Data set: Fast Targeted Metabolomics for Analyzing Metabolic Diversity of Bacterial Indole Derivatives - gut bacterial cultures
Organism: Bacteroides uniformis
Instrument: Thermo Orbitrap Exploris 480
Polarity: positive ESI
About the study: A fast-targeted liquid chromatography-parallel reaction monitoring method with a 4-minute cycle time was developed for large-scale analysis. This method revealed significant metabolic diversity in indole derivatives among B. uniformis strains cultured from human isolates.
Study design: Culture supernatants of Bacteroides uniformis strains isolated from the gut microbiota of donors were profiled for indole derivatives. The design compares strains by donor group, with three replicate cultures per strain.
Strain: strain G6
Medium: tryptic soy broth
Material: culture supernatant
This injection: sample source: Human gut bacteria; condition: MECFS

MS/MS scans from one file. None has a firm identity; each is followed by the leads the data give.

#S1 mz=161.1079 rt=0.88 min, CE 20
strong (>30%): 161.1077 [C10H13N2+ (precursor)]
medium (5-30%): 144.0813 [C10H10N+ (NH3 lost)]
weak (<5%): 68.0498 [C4H6N+ (C6H7N lost)] 72.0809 [C4H10N+ (C6H3N lost)] 73.0845 74.0602 82.9338 113.0716 116.0711 118.0656 [C8H8N+ (C2H5N lost)] 133.0766 [C8H9N2+ (C2H4 lost)] 133.0836 134.0879 139.0866
What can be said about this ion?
Likely formula C10H12N2 ([M+H]+, ion C10H13N2+).
Structure candidates for C10H12N2 [M+H]+, most likely first: Tryptamine, NCCc1c[nH]c2ccccc12 (13%) | Anatabine, C1=CCC(c2cccnc2)NC1 (8%) | NC1c2cnccc2CC12CC2 (7%) | (2-methyl-3H-indol-5-yl)methanamine, CC1=Nc2ccc(CN)cc2C1 (7%) | not listed (65%)

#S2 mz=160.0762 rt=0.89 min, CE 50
strong (>30%): 160.0763 [C10H10NO+ (precursor)]
medium (5-30%): 118.0655 [C8H8N+ (C2H2O lost)] 130.0656 [C9H8N+ (CH2O lost)] 131.0686 132.0812 [C9H10N+ (CO lost)] 133.0845 142.0656 [C10H8N+ (H2O lost)] 143.0686
weak (<5%): 43.0180 72.0810 73.0844 114.1282 115.0546 [C9H7+ (CH3NO lost)] 115.0951 116.0580 117.0577 118.0609 131.0737 132.0447 [C8H6NO+ (C2H4 lost)] 132.0562
Annotation?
Likely formula C10H9NO ([M+H]+, ion C10H10NO+).

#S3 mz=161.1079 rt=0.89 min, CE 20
strong (>30%): 161.1077 [C10H13N2+ (precursor)]
medium (5-30%): 144.0812 [C10H10N+ (NH3 lost)]
weak (<5%): 44.0495 [C2H6N+ (C8H7N lost)] 80.0960 94.0291 116.0708 119.0685 133.0845 139.0873 149.1442
Which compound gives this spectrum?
Likely formula C10H12N2 ([M+H]+, ion C10H13N2+).
Structure candidates for C10H12N2 [M+H]+, most likely first: Anatabine, C1=CCC(c2cccnc2)NC1 (21%) | Tryptamine, NCCc1c[nH]c2ccccc12 (8%) | 4,12-diazatricyclo[7.2.1.02,7]dodeca-2(7),3,5-triene, c1cc2c(cn1)C1CCC(C2)N1 (5%) | (2-methyl-3H-indol-5-yl)methanamine, CC1=Nc2ccc(CN)cc2C1 (3%) | not listed (63%)
